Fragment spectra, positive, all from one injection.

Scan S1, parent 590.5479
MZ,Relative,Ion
62.0602,492,C2H8NO+
81.0697,43,C6H9+
95.0852,67,C7H11+
109.1010,22,
306.2785,999,C20H36NO+
307.2823,86,
308.2941,845,C20H38NO+
309.2977,62,
310.3078,44,
324.2894,298,C20H38NO2+
325.2914,21,
326.3042,247,C20H40NO2+
Which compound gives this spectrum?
C38H72NO3+; most likely C38H71NO3 as [M+H]+. No structure assigned. Retention time: 570 s.

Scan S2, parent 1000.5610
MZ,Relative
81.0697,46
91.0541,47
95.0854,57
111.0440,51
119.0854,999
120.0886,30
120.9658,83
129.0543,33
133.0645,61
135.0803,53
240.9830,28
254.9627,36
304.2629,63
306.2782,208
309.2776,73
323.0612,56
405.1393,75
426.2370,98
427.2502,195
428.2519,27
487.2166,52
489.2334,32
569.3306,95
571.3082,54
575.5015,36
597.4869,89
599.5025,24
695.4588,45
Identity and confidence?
Fragments with one fitting formula: 135.0803 C9H11O+, 119.0854 C9H11+, 111.0440 C6H7O2+, 95.0854 C7H11+. No formula scored well. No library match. Retention time: 571 s.

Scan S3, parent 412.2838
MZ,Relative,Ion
95.0853,40,
97.0646,39,
109.1010,35,
119.0853,42,C9H11+
121.1010,28,
140.0341,37,
143.0853,78,C11H11+
161.1322,31,
170.1172,164,C9H16NO2+
182.1173,664,C10H16NO2+
183.1203,40,
196.0964,105,C10H14NO3+
196.1330,69,C11H18NO2+
199.1478,30,
201.1634,51,C15H21+
213.1634,136,C16H21+
214.1069,999,
215.1103,63,
217.1946,85,C16H25+
224.1640,68,C13H22NO2+
225.1635,91,C17H21+
231.1739,91,C16H23O+
243.1738,46,C17H23O+
355.2133,34,
384.2891,90,C25H38NO2+ (loss of CO)
394.2730,286,C26H36NO2+ (loss of H2O)
395.2765,54,
412.2836,752,precursor
What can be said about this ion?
The ion is C26H38NO3+. Class: Prenol lipids. Retention time: 571 s.

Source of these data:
Organism: Alternaria
MS platform: Q Exactive
Method: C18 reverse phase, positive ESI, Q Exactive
Time: 3 weeks
Extract: ethyl acetate
Material: fungal culture extract
Study: Chemical and Genetic Fungal Diversity
